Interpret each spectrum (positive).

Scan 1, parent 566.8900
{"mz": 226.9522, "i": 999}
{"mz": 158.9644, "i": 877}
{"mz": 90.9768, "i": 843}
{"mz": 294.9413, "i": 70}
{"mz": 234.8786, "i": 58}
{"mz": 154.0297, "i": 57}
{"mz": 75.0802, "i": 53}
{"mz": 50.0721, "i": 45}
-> Reads as inorganic or metal-containing ion. tR 11.2 min.

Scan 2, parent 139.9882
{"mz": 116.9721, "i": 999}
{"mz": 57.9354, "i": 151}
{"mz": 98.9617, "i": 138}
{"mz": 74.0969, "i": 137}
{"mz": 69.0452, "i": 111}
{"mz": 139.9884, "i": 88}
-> Reads as inorganic or metal-containing ion. This scan alone may not settle the call. tR 11.4 min.

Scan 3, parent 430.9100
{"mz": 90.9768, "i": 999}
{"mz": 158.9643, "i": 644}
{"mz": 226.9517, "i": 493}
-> Reads as inorganic or metal-containing ion. tR 11.5 min.

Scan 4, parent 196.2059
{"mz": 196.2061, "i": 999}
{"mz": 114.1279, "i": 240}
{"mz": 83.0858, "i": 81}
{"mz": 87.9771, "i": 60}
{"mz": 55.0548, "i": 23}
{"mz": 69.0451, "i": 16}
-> Assigned ions: 114.1279 C7H16N+, 83.0858 C6H11+, 55.0548 C4H7+. [M+H]+ of C13H25N; probably N,N-Dicyclohexylmethylamine, CN(C1CCCCC1)C1CCCCC1 or a near isomer. tR 11.5 min.
Possible structures for C13H25N [M+H]+ (probability): N,N-Dicyclohexylmethylamine, CN(C1CCCCC1)C1CCCCC1: 46% | N-hept-6-enylcyclohexanamine, C=CCCCCCNC1CCCCC1: 7% | not listed: 47%

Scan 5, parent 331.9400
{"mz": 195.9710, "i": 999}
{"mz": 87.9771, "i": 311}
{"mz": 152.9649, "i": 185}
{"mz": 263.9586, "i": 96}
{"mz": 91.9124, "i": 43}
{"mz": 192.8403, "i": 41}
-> Reads as inorganic or metal-containing ion. tR 11.5 min.

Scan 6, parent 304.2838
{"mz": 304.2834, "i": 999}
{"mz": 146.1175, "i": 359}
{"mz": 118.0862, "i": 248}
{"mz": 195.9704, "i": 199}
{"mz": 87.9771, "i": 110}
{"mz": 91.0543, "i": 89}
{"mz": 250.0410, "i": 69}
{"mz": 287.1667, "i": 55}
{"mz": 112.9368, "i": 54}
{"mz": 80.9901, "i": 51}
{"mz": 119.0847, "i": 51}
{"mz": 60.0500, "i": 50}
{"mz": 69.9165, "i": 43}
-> Ion formula probably C17H38NO3+. tR 11.6 min.
Possible structures for C17H37NO3 [M+H]+ (probability): 2-[3-decoxypropyl(2-hydroxyethyl)amino]ethanol, CCCCCCCCCCOCCCN(CCO)CCO: 11% | 2-[2-hydroxyethyl-[3-(8-methylnonoxy)propyl]amino]ethanol, CC(C)CCCCCCCOCCCN(CCO)CCO: 6% | not listed: 83%

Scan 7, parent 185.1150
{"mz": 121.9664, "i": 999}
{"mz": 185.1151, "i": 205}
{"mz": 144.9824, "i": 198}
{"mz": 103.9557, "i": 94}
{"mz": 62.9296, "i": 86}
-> Reads as inorganic or metal-containing ion. tR 11.6 min.

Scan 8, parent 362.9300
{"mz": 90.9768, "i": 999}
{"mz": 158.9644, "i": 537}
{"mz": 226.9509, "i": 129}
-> Probably not a sample metabolite as such: salt cluster ion, C2H9O10SNa6+. tR 11.6 min.

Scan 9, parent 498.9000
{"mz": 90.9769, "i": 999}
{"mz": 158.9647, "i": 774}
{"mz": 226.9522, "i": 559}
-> Probably not a sample metabolite as such: salt cluster ion, C7H3O10F6Na6+. tR 11.7 min.

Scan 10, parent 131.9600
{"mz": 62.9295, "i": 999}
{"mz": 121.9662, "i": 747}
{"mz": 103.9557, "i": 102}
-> Reads as inorganic or metal-containing ion. tR 11.8 min.

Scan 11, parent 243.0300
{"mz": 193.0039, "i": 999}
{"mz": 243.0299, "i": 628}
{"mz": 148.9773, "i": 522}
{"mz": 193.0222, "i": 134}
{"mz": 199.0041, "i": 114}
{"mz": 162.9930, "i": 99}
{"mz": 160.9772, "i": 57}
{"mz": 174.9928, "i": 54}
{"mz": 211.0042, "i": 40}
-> Reads as metal adduct ion. tR 11.8 min.

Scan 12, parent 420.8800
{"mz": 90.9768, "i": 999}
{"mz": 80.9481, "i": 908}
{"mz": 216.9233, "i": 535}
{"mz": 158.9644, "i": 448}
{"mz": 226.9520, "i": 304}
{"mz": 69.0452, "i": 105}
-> Reads as inorganic or metal-containing ion. tR 11.8 min.

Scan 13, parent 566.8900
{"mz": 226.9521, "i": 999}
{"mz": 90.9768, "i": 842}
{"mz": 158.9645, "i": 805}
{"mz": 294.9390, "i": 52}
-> Reads as inorganic or metal-containing ion. tR 11.8 min.

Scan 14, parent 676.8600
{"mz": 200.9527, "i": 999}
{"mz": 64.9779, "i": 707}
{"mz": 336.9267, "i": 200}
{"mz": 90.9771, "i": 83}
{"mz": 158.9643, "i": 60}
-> Reads as inorganic or metal-containing ion. tR 11.8 min.

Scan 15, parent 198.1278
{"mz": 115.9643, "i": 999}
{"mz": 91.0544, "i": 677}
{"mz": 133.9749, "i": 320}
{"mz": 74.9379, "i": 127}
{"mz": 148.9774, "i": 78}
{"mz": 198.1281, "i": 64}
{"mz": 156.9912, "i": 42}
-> Ion formula C14H16N+; adduct and structure open. Much of the strong signal is not assigned to this ion. tR 11.8 min.

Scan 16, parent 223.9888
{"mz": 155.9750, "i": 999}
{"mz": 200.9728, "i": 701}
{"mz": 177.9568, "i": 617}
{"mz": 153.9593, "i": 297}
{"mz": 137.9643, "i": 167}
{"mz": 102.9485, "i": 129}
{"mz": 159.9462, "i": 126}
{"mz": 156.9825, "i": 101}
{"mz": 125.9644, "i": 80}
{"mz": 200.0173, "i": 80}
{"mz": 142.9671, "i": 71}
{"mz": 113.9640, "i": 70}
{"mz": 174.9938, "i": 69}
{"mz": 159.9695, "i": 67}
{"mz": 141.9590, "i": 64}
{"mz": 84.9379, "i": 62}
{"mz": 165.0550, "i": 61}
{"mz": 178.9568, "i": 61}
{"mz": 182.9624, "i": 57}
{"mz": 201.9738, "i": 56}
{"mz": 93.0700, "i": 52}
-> Reads as inorganic or metal-containing ion. tR 11.8 min.

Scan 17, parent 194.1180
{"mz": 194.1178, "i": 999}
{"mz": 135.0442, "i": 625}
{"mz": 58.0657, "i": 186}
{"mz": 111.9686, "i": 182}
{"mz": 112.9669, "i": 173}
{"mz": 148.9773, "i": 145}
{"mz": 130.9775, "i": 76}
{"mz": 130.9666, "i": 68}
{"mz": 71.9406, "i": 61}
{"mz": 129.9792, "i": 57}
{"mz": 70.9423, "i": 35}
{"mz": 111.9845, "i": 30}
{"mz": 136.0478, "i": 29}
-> Mass differences fit C3H9N to 135.0442. Likely formula C11H16NO2 ([M]+, ion C11H16NO2+). tR 11.8 min.
Possible structures for C11H16NO2 [M]+ (probability): (4-carboxyphenyl)methyl-trimethylazanium, C[N+](C)(C)Cc1ccc(C(=O)O)cc1: 33% | not listed: 67%

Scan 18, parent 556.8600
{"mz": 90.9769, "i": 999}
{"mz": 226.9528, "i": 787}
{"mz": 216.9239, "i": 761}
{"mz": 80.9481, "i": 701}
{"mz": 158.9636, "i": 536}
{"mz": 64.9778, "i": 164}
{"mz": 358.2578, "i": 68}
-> Reads as inorganic or metal-containing ion. tR 11.8 min.

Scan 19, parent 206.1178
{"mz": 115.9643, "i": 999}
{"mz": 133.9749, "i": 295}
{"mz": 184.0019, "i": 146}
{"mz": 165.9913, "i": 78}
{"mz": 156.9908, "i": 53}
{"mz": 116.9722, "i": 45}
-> Ion formula probably C12H16NO2+. This scan alone may not settle the call. Much of the strong signal is not assigned to this ion. tR 11.8 min.

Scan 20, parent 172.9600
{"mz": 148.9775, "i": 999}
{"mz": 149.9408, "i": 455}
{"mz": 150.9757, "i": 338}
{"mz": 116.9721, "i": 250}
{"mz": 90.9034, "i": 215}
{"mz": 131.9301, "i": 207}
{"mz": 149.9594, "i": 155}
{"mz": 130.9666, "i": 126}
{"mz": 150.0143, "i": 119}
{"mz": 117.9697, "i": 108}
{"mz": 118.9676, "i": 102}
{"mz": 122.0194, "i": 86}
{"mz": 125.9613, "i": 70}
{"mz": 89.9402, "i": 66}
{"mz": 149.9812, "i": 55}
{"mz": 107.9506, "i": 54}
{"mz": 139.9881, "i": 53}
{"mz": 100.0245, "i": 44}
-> Reads as inorganic or metal-containing ion. tR 11.9 min.

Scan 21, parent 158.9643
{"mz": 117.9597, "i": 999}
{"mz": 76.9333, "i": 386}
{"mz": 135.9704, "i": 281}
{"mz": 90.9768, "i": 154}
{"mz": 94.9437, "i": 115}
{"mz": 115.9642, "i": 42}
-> Reads as inorganic or metal-containing ion. tR 11.9 min.

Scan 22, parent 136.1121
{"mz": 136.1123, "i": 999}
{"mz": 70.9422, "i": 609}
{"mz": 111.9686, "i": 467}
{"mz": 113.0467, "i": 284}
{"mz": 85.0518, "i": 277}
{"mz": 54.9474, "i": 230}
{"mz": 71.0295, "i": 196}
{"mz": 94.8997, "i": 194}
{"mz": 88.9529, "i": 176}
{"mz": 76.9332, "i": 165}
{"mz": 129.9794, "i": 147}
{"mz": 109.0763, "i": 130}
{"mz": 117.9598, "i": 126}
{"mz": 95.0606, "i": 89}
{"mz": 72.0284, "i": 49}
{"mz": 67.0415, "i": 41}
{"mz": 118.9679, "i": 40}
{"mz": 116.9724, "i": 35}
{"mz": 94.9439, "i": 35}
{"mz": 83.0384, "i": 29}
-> Ion formula probably C9H14N+. Much of the strong signal is not assigned to this ion. tR 11.9 min.

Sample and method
MS platform: Q Exactive
Study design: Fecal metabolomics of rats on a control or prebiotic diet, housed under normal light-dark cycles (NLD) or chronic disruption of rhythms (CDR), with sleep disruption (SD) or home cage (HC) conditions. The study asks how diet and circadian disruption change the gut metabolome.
Run type: blank
Dataset: ONR Primary - Rat - fecal
